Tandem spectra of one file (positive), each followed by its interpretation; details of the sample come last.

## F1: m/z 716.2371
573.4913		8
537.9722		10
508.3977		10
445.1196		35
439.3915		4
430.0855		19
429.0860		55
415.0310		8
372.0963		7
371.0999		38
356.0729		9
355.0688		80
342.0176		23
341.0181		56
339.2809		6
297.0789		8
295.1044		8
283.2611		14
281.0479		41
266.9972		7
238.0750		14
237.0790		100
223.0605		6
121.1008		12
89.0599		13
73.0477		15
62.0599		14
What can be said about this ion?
Fragments with one fitting formula: 121.1008 C9H13+, 89.0599 C4H9O2+, 62.0599 C2H8NO+. Formula: undetermined. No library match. Elutes at 5.6 min.

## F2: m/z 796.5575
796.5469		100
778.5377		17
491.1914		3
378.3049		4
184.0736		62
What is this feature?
Likely the lipid PC 36:5;O (C44H78NO9P, [M+H]+). Estimated probability 0.88. Elutes at 5.2 min.
Peaks: 796.5469 = C44H79NO9P+ (precursor); 778.5377 = C44H77NO8P+ (loss of H2O); 184.0736 = C5H15NO4P+

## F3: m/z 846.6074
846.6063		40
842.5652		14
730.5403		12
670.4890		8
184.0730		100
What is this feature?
Ion formula probably C49H85NO8P+. Elutes at 5.9 min.
Peaks: 846.6063 = C49H85NO8P+ (precursor); 184.0730 = C5H15NO4P+

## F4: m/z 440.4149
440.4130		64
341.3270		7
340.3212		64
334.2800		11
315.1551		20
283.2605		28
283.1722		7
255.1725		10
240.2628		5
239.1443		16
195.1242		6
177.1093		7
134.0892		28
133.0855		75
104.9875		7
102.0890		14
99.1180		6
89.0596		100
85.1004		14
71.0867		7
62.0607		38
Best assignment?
Fragments with one fitting formula: 89.0596 C4H9O2+, 85.1004 C6H13+, 62.0607 C2H8NO+. Often a marker: 89.0596 (polyethylene glycol unit); isomers are possible. Formula: undetermined. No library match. Elutes at 5.3 min.

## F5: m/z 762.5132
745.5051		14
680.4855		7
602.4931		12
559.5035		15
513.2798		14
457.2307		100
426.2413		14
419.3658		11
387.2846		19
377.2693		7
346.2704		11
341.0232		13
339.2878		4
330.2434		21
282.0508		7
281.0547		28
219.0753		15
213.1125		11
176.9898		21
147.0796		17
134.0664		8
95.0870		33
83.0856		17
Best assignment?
Ion formula probably C43H73NO8P+. This scan alone may not settle the call. Elutes at 5.2 min.

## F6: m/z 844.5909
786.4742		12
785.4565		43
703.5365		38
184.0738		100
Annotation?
Ion formula probably C49H83NO8P+. Estimated probability 0.56. Elutes at 6.1 min.
Peaks: 184.0738 = C5H15NO4P+

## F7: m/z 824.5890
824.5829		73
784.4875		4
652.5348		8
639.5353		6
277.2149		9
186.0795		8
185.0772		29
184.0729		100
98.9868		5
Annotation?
C46H83NO9P+; most likely C46H82NO9P as [M+H]+. No structure assigned. Estimated probability 0.74. Elutes at 6.0 min.
Peaks: 824.5829 = C46H83NO9P+ (precursor); 277.2149 = C18H29O2+; 184.0729 = C5H15NO4P+

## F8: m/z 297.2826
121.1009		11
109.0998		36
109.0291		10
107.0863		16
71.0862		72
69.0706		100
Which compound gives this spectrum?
C19H37O2+; most likely C19H36O2 as [M+H]+. No structure assigned. Estimated probability 0.88. Elutes at 5.5 min.
Peaks: 121.1009 = C9H13+; 107.0863 = C8H11+; 71.0862 = C5H11+; 69.0706 = C5H9+

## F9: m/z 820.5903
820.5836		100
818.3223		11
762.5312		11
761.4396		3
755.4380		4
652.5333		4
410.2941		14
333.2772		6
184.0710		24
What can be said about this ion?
Ion formula probably C47H83NO8P+. Elutes at 5.9 min.

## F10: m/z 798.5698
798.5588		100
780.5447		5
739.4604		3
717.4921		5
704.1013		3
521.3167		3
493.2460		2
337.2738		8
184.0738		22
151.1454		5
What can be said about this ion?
C44H81NO9P+; most likely C44H80NO9P as [M+H]+. No structure assigned. Likely class: Glycerophospholipids. Estimated probability 0.82. Elutes at 5.2 min.
Peaks: 798.5588 = C44H81NO9P+ (precursor); 717.4921 = C38H72NO9P+•; 493.2460 = C22H40NO9P+•; 337.2738 = C21H37O3+; 184.0738 = C5H15NO4P+

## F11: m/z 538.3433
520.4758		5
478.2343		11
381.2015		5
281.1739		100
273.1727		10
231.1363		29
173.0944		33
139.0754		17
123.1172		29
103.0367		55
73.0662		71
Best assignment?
C29H48NO8+; most likely C29H44O8 as [M+NH4]+. No structure assigned. Likely class: Benzene and substituted derivatives. This scan alone may not settle the call. Estimated probability 0.90. Elutes at 5.5 min.
Peaks: 281.1739 = C16H25O4+; 231.1363 = C15H19O2+; 139.0754 = C8H11O2+; 123.1172 = C9H15+
Candidates for C29H44O8 [M+NH4]+, with the chance of each: 18% COCC(C)OCC(O)COc1ccc(C(C)(C)c2ccc(OCC(O)COC(C)COC)cc2)cc1 (in silico); 82% not listed

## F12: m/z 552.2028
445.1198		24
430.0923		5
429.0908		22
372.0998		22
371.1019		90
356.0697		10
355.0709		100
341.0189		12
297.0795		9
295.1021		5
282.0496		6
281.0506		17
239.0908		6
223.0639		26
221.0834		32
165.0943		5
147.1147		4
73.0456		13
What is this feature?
Formula: undetermined. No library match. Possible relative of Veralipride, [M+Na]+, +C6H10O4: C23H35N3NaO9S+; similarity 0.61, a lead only. Elutes at 5.4 min.

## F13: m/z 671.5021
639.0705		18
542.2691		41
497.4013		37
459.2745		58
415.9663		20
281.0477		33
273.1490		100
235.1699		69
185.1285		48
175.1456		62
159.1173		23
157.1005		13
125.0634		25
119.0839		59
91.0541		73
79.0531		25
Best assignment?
Fragments with one fitting formula: 159.1173 C12H15+, 157.1005 C12H13+, 91.0541 C7H7+. Often a marker: 91.0541 (benzyl or tropylium); isomers are possible. Formula: undetermined. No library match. Elutes at 5.2 min.

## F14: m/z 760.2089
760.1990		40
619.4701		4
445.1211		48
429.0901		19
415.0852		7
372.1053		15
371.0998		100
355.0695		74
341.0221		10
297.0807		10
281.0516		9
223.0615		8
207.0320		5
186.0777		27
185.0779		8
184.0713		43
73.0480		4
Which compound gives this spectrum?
Likely siloxane background ion. Estimated probability 0.95. Elutes at 6.1 min.

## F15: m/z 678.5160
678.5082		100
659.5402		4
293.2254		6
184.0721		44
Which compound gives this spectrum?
Ion formula probably C36H73NO8P+. Estimated probability 0.60. Elutes at 5.8 min.
Peaks: 678.5082 = C36H73NO8P+ (precursor); 184.0721 = C5H15NO4P+

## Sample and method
Mass spectrometer: 6560 Q-TOF LC/MS
Study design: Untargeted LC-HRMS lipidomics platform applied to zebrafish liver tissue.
Run details: run type: pooled QC
Title: Lipidomics of zebrafish liver tissues
Tags: lipidomics
